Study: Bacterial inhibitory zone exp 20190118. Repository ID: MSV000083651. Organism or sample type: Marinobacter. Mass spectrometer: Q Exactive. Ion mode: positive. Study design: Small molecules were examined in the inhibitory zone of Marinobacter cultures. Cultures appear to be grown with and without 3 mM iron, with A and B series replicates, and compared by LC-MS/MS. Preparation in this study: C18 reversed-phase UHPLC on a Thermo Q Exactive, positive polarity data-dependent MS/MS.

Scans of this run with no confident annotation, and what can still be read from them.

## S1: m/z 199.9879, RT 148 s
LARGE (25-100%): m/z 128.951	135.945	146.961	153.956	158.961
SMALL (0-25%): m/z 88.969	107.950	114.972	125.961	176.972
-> Reads as inorganic or metal-containing ion. Estimated probability 0.80.

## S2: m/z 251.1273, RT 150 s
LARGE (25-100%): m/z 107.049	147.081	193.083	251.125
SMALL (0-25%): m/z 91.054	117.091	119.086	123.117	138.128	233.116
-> Losses from the precursor: H2O to 233.116, C5H8O4 to 119.086. By mass alone: 123.117 C9H15+, 119.086 C9H11+, 91.054 C7H7+. No confident formula. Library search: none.

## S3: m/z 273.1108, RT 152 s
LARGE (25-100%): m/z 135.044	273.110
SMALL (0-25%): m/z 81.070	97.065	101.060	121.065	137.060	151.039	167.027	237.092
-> Formula candidates: C16H17O4+ (score 0.78, explains 90%); C9H22O7P+ (score 0.15, explains 85%). If right, neutral C16H16O4, [M+H]+. If C16H17O4+: main product ions: 135.044 C8H7O2+, 121.065 C8H9O+. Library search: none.

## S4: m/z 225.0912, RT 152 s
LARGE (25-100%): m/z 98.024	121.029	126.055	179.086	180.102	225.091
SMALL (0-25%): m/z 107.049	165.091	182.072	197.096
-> Likely formula C15H12O2 ([M+H]+, ion C15H13O2+).

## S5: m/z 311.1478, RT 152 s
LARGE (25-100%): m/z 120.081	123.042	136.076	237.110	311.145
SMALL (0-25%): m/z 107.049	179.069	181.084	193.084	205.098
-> By mass alone: 120.081 C8H10N+. Commonly read as 120.081 (phenylalanine immonium), though other structures fit. No confident formula. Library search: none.

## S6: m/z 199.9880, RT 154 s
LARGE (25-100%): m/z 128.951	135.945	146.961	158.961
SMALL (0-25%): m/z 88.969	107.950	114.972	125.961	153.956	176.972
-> Reads as inorganic or metal-containing ion. Estimated probability 0.80.

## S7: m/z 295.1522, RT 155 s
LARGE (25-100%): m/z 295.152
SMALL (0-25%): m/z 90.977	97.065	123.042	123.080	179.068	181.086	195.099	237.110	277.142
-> Losses from the precursor: H2O to 277.142. No confident formula. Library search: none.

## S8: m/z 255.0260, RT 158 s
LARGE (25-100%): m/z 76.022 [C2H6NS+ (loss of C8H5NO2S)]	149.030 [C8H7NS+•]	178.056 [C9H10N2S+•]	255.026 [C10H11N2O2S2+ precursor]
SMALL (0-25%): m/z 104.017 [C3H6NOS+ (loss of C7H5NOS)]	123.080 [C8H11O+ (loss of C2N2OS2)]	137.096	179.064 [C9H11N2S+ (loss of CO2S)]	179.107	237.091
-> Best ion formula, uncertain: C10H11N2O2S2+. Estimated probability 0.76.

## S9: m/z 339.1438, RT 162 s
LARGE (25-100%): m/z 339.141 [C15H24NaO7+ precursor]
SMALL (0-25%): m/z 123.042 [C5H8NaO2+]	142.123	153.052 [C6H10NaO3+ (loss of C9H14O4)]	156.139	187.097 [C9H15O4+ (loss of C6H9NaO3)]	209.078 [C9H14NaO4+ (loss of C6H10O3)]	251.125 [C12H20NaO4+ (loss of C3H4O3)]	265.103	321.168
-> Likely formula C15H24O7 ([M+Na]+, ion C15H24NaO7+). This scan alone may not settle the call. Estimated probability 0.77.

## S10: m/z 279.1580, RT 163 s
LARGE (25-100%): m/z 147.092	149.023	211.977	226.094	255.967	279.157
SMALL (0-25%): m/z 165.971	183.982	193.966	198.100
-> By mass alone: 147.092 C9H11N2+. No confident formula. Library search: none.

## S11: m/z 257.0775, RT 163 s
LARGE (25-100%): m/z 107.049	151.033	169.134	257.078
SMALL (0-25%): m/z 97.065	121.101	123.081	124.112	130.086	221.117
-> Best ion formula, uncertain: C13H14NaO4+. This ion alone may not settle the call. Some main peaks are unassigned, so the spectrum may be mixed.

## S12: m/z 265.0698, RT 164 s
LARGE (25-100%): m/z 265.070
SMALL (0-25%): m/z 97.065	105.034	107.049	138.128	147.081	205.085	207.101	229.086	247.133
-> Ion formula C12H10N4NaO2+; adduct and structure open. This ion alone may not settle the call.

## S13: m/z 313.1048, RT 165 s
LARGE (25-100%): m/z 159.042 [C8H8NaO2+ (loss of C8H10O3)]	295.094 [C16H16NaO4+ (loss of H2O)]
SMALL (0-25%): m/z 123.081	176.044	177.053	181.084	239.126	277.085	281.078	313.105 [C16H18NaO5+ precursor]
-> Best ion formula, uncertain: C16H18NaO5+. This ion alone may not settle the call. Estimated probability 0.56.

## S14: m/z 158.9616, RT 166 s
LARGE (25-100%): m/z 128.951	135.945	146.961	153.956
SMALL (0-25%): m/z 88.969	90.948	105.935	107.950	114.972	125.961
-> Reads as inorganic or metal-containing ion. Estimated probability 0.80.

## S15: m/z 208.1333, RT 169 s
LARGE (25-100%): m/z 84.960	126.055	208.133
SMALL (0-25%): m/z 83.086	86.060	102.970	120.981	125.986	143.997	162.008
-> Best ion formula, uncertain: C12H18NO2+.

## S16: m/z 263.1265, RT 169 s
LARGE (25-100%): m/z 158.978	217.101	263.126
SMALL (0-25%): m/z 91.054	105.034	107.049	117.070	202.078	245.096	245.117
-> Losses from the precursor: H2O to 245.117. By mass alone: 117.070 C9H9+, 91.054 C7H7+. No confident formula. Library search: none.

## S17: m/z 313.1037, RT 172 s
LARGE (25-100%): m/z 159.042 [C8H8NaO2+ (loss of C8H10O3)]	313.105 [C16H18NaO5+ precursor]
SMALL (0-25%): m/z 99.044	101.060	107.049	123.042	123.081	177.052	211.143	295.094 [C16H16NaO4+ (loss of H2O)]
-> Likely formula C16H18O5 ([M+Na]+, ion C16H18NaO5+). This ion alone may not settle the call. Estimated probability 0.87.

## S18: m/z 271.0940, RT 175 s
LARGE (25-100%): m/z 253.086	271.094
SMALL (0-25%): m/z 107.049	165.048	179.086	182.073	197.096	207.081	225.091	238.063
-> Likely formula C14H16O4 ([M+Na]+, ion C14H16NaO4+).

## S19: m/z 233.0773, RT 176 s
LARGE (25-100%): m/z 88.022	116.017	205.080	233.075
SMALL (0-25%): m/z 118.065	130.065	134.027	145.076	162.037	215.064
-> No confident formula. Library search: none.

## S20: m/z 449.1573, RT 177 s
LARGE (25-100%): m/z 295.094 [C16H16NaO4+ (loss of C8H10O3)]	395.126	413.137	431.147 [C24H24NaO6+ (loss of H2O)]	449.157 [C24H26NaO7+ precursor]
SMALL (0-25%): m/z 209.201	219.073	313.106	383.127
-> Likely formula C24H26O7 ([M+Na]+, ion C24H26NaO7+). Estimated probability 0.75.
Candidates for C24H26O7 [M+Na]+, with the chance of each: OCc1cccc(COCc2cc(Cc3cccc(CO)c3O)cc(CO)c2O)c1O: 39%; other: 61%

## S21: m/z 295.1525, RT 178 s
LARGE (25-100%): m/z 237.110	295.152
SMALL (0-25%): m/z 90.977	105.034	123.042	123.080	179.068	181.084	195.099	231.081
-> Formula candidates: C14H24NaO5+ (score 0.09, explains 81%). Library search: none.

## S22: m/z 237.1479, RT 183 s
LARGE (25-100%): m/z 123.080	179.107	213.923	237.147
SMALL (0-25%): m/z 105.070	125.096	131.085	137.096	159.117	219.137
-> Losses from the precursor: H2O to 219.137. By mass alone: 159.117 C12H15+, 131.085 C10H11+, 105.070 C8H9+. No confident formula. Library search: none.

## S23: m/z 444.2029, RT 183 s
LARGE (25-100%): m/z 137.060 [C8H9O2+]	225.091 [C15H13O2+]	237.091 [C16H13O2+]	253.086 [C16H13O3+ (loss of C8H17NO4)]	255.102 [C16H15O3+ (loss of C8H15NO4)]	273.112 [C16H17O4+ (loss of C8H13NO3)]	343.133 [C23H19O3+ (loss of CH11NO4)]	361.143 [C23H21O4+ (loss of CH9NO3)]	373.144 [C24H21O4+ (loss of H9NO3)]
SMALL (0-25%): m/z 197.097 [C14H13O+]
-> Tentatively OCc1cc(CO)c(O)c(Cc2cc(CO)c(O)c(Cc3cccc(CO)c3O)c2)c1 or a related isomer (C24H26O7, [M+NH4]+). Class: Benzene and substituted derivatives. Estimated probability 0.51.

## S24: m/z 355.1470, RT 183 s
LARGE (25-100%): m/z 107.049 [C7H7O+]	249.106 [C13H17N2OS+ (loss of C7H6O)]	355.148 [C20H23N2O2S+ precursor]
SMALL (0-25%): m/z 79.055	81.070	120.081	151.033 [C7H7N2S+]	231.095 [C13H15N2S+ (loss of C7H8O2)]	261.106	281.152
-> Likely formula C20H22N2O2S ([M+H]+, ion C20H23N2O2S+). Estimated probability 0.89.

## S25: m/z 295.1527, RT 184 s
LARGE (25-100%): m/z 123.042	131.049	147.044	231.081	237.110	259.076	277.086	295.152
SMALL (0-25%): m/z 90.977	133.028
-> No confident formula. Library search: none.

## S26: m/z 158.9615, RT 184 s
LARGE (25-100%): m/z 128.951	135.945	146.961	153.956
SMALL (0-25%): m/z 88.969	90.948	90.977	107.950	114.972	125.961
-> Reads as inorganic or metal-containing ion. Estimated probability 0.80.

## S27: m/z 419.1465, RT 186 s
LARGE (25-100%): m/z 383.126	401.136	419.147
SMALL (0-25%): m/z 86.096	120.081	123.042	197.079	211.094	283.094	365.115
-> Losses from the precursor: H2O to 401.136, 2 H2O to 383.126, 3 H2O to 365.115. Formula candidates: C23H24NaO6+ (score 0.73, explains 92%). If right, neutral C23H24O6, [M+Na]+. If C23H24NaO6+: fragments: 401.136 C23H22NaO5+, 123.042 C5H8NaO2+. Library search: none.

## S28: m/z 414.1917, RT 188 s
LARGE (25-100%): m/z 225.091 [C15H13O2+ (loss of C8H15NO4)]	239.107 [C16H15O2+ (loss of C7H13NO4)]	253.086 [C16H13O3+ (loss of C7H15NO3)]	343.133 [C23H19O3+ (loss of H9NO3)]	361.144 [C23H21O4+ (loss of 2 H2O + NH3)]
SMALL (0-25%): m/z 137.060 [C8H9O2+]	169.101 [C13H13+]	197.096 [C14H13O+]	211.112 [C15H15O+]	331.133 [C22H19O3+ (loss of CH9NO3)]
-> Tentatively OCc1cc(CO)c(O)c(Cc2cc(Cc3cccc(CO)c3O)ccc2O)c1 or a related isomer (C23H24O6, [M+NH4]+). Class: Benzene and substituted derivatives. Estimated probability 0.51.

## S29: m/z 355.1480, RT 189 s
LARGE (25-100%): m/z 249.106 [C13H17N2OS+ (loss of C7H6O)]	355.149 [C20H23N2O2S+ precursor]
SMALL (0-25%): m/z 79.054	81.070	105.034	107.049 [C7H7O+]	149.023	151.032 [C7H7N2S+]	206.974	231.096 [C13H15N2S+ (loss of C7H8O2)]
-> Likely formula C20H22N2O2S ([M+H]+, ion C20H23N2O2S+). Estimated probability 0.88.

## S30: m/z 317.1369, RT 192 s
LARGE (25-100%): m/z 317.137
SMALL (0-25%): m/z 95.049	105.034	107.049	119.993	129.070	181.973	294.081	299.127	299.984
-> Losses from the precursor: H2O to 299.127. By mass alone: 129.070 C10H9+. No confident formula. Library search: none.

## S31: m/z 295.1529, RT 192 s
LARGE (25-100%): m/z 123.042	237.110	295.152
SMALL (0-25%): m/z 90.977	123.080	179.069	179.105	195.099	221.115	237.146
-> Best ion formula, uncertain: C16H23O5+. The call may need more than this one scan.

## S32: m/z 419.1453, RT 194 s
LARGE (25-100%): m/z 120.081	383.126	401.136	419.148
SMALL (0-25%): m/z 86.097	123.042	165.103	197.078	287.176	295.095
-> Losses from the precursor: H2O to 401.136, 2 H2O to 383.126. Formula candidates: C20H23N2O8+ (score 0.79, explains 84%). If right, neutral C20H22N2O8, [M+H]+. If C20H23N2O8+: fragments: 401.136 C20H21N2O7+, 383.126 C20H19N2O6+, 165.103 C9H13N2O+, 120.081 C8H10N+, 86.097 C5H12N+. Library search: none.

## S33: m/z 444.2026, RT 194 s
LARGE (25-100%): m/z 107.049 [C7H7O+]	137.060 [C8H9O2+]	237.091 [C16H13O2+]	239.107 [C16H15O2+]	267.101 [C17H15O3+ (loss of C7H15NO4)]	285.112 [C17H17O4+ (loss of C7H13NO3)]	301.107 [C17H17O5+ (loss of C7H13NO2)]	303.122 [C17H19O5+ (loss of C7H11NO2)]	343.134 [C23H19O3+ (loss of CH11NO4)]	373.144 [C24H21O4+ (loss of H9NO3)]
-> Tentatively OCc1cc(CO)c(O)c(Cc2cc(CO)c(O)c(Cc3cccc(CO)c3O)c2)c1 or a related isomer (C24H26O7, [M+NH4]+). Class: Benzene and substituted derivatives. Estimated probability 0.50.

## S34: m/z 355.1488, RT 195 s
LARGE (25-100%): m/z 231.095 [C13H15N2S+ (loss of C7H8O2)]	249.106 [C13H17N2OS+ (loss of C7H6O)]	355.149 [C20H23N2O2S+ precursor]
SMALL (0-25%): m/z 81.071	107.049 [C7H7O+]	143.082	151.033 [C7H7N2S+]	211.144
-> Likely formula C20H22N2O2S ([M+H]+, ion C20H23N2O2S+). Estimated probability 0.89.
